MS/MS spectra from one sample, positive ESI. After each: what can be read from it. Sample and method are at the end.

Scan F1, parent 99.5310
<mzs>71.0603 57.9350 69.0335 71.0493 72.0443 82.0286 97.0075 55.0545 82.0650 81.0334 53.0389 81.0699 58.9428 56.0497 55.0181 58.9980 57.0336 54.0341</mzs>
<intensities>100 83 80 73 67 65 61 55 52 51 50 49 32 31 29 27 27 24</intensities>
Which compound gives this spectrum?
Not annotated. It comes off at 5.5 min.

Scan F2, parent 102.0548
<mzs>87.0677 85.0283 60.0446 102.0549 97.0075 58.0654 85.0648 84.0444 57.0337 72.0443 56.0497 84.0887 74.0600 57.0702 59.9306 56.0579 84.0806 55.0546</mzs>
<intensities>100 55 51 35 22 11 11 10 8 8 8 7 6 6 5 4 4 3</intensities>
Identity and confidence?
Ion formula C4H8NO2+; adduct and structure open. It comes off at 5.5 min.

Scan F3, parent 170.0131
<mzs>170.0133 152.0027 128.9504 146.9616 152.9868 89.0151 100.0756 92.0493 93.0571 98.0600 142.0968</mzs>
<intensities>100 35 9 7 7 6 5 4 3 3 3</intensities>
<annotation>"C5H10Cl2NO+ (precursor)" "C5H8Cl2N+ loss of H2O" "" "" "C5H7Cl2O+ loss of NH3" "C4H6Cl+ loss of CH4ClNO" "C5H10NO+ loss of Cl2" "" "" "" ""</annotation>
Best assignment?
Best ion formula, uncertain: C5H10Cl2NO+. Estimated probability 0.81. It comes off at 5.6 min.
Structure candidates for C5H9Cl2NO [M+H]+, most likely first: 5% 3-amino-1,1-dichloro-3-methylbutan-2-one, CC(C)(N)C(=O)C(Cl)Cl; 4% 3-amino-1,1-dichloropentan-2-one, CCC(N)C(=O)C(Cl)Cl; 4% 5-amino-2-chloropentanoyl chloride, NCCCC(Cl)C(=O)Cl; 87% something else

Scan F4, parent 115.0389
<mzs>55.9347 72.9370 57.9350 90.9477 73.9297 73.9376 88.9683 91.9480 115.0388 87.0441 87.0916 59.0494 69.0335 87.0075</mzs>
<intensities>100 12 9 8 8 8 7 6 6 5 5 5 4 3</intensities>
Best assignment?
Ion formula C5H7O3+; adduct and structure open. This scan alone may not settle the call. Much of the strong signal is not assigned to this ion. It comes off at 5.7 min.

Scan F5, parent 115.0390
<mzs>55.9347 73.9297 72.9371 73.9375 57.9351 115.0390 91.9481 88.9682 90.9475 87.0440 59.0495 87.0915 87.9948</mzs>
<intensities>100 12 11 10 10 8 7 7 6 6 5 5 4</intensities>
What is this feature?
Ion formula C5H7O3+; adduct and structure open. This scan alone may not settle the call. Much of the strong signal is not assigned to this ion. It comes off at 5.6 min.

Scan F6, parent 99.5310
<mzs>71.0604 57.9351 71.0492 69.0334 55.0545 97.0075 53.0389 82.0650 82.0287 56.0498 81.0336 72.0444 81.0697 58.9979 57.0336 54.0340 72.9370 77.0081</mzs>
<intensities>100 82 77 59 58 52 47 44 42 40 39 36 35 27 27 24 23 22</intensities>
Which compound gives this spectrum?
Not annotated. It comes off at 5.6 min.

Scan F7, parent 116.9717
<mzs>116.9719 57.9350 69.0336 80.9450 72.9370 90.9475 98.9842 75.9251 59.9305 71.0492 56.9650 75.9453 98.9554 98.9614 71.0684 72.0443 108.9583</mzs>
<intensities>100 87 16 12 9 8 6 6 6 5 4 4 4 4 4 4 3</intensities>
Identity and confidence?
Reads as inorganic or metal-containing ion. Estimated probability 0.80. It comes off at 5.7 min.

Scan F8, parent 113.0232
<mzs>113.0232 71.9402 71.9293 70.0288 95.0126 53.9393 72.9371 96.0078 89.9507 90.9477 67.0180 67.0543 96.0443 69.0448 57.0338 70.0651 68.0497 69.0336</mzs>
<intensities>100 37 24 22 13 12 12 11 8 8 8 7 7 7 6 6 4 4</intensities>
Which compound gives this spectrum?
Precursor loses H2O to 95.0126, CO2 to 69.0336, CH2O2 to 67.0180. By mass alone: 95.0126 C5H3O2+, 69.0336 C4H5O+, 67.0180 C4H3O+, 57.0338 C3H5O+. It comes off at 5.6 min.

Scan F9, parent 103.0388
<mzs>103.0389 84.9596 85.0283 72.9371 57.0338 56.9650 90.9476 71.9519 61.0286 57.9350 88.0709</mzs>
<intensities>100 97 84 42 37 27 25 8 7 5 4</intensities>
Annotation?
Likely formula C4H6O3 ([M+H]+, ion C4H7O3+). It comes off at 5.5 min.

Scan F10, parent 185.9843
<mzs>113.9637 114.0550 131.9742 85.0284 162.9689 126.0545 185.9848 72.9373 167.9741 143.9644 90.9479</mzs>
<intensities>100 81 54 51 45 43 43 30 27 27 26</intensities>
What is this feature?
Likely iron adduct ion: FeC5H8NO3+. Estimated probability 0.91. It comes off at 5.7 min.

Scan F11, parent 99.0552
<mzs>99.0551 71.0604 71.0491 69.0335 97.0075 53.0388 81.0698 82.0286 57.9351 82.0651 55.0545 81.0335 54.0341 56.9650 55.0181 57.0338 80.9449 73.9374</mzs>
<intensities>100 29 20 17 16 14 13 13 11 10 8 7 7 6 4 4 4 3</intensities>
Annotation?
Ion formula C4H7N2O+; adduct and structure open. It comes off at 5.6 min.

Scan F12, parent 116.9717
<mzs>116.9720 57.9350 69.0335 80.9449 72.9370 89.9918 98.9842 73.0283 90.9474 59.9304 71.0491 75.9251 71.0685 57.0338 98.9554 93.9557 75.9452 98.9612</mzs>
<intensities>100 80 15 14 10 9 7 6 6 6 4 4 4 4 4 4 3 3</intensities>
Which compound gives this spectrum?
Reads as inorganic or metal-containing ion. Estimated probability 0.80. It comes off at 5.4 min.

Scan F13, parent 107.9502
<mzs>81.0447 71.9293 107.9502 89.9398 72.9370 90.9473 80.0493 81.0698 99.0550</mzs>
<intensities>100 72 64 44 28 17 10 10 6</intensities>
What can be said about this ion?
Reads as inorganic or metal-containing ion. Estimated probability 0.80. It comes off at 5.6 min.

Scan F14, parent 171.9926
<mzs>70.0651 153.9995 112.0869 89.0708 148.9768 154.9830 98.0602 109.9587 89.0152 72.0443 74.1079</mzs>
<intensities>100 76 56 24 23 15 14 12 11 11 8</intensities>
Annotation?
Not annotated. It comes off at 5.5 min.

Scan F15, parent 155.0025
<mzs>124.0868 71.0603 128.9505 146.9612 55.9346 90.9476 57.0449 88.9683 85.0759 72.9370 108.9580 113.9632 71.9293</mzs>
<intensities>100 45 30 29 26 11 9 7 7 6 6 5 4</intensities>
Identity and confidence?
Reads as inorganic or metal-containing ion. Estimated probability 0.80. It comes off at 5.6 min.

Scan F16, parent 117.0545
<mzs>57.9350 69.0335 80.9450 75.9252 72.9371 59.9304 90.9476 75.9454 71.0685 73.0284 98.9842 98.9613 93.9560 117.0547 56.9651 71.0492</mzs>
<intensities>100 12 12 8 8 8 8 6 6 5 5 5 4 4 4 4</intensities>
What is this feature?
Likely formula C5H8O3 ([M+H]+, ion C5H9O3+). It comes off at 5.5 min.

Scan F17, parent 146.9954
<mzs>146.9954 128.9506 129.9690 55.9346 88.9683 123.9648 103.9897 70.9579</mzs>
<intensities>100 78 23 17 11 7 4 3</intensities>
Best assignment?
Ion formula C4H4ClN2O2+; adduct and structure open. It comes off at 5.6 min.

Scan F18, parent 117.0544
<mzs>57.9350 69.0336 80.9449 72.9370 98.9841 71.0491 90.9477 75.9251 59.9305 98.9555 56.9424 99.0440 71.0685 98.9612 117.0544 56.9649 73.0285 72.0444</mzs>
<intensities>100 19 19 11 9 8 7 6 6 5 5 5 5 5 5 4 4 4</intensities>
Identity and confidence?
Likely formula C5H8O3 ([M+H]+, ion C5H9O3+). It comes off at 5.6 min.

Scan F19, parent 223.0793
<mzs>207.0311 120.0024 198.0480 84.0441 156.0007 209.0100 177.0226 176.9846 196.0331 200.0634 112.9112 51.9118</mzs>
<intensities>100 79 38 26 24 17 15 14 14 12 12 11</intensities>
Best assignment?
Reads as siloxane background ion. This scan alone may not settle the call. Estimated probability 0.93. It comes off at 5.6 min.

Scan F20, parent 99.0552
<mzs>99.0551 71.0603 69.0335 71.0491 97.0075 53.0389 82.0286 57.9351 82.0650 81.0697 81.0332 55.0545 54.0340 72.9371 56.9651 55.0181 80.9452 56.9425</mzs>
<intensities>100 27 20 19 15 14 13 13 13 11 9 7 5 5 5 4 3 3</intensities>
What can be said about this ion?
Ion formula C4H7N2O+; adduct and structure open. It comes off at 5.4 min.

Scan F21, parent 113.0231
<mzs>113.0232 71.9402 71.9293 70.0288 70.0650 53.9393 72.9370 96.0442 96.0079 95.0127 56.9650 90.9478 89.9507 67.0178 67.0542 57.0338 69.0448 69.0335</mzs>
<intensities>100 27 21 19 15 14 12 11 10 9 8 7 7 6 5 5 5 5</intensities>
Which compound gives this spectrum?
Precursor loses H2O to 95.0127, CO2 to 69.0335, CH2O2 to 67.0178. By mass alone: 95.0127 C5H3O2+, 69.0335 C4H5O+, 67.0178 C4H3O+, 57.0338 C3H5O+. It comes off at 5.5 min.

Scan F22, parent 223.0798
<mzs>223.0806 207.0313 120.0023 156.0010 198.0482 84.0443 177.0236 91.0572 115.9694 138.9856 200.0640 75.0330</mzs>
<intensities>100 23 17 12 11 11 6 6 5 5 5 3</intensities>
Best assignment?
Reads as siloxane background ion. This scan alone may not settle the call. Estimated probability 0.93. It comes off at 5.5 min.

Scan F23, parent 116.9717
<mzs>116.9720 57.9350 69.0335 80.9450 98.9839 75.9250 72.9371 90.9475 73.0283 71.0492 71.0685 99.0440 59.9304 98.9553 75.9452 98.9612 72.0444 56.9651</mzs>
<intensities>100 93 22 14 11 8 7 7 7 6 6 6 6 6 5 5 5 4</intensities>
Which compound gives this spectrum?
Reads as inorganic or metal-containing ion. Estimated probability 0.80. It comes off at 5.5 min.

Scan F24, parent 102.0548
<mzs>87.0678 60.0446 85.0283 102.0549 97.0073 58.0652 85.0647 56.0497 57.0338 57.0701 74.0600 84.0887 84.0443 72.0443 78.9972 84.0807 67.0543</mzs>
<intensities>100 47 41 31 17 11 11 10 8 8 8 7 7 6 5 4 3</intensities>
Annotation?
Ion formula C4H8NO2+; adduct and structure open. It comes off at 5.6 min.

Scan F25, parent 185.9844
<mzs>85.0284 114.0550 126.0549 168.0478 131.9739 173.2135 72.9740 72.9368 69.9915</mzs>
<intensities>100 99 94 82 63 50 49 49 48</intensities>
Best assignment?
Likely iron adduct ion: FeC5H8NO3+. This scan alone may not settle the call. Estimated probability 0.89. It comes off at 5.6 min.

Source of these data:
Source: Homo sapiens
Preparation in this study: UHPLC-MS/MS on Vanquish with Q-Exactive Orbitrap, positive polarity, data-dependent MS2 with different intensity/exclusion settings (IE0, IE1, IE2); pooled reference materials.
Material: serum
Method: LC-MS/MS positive, data-dependent MS2 setting IE2
Study: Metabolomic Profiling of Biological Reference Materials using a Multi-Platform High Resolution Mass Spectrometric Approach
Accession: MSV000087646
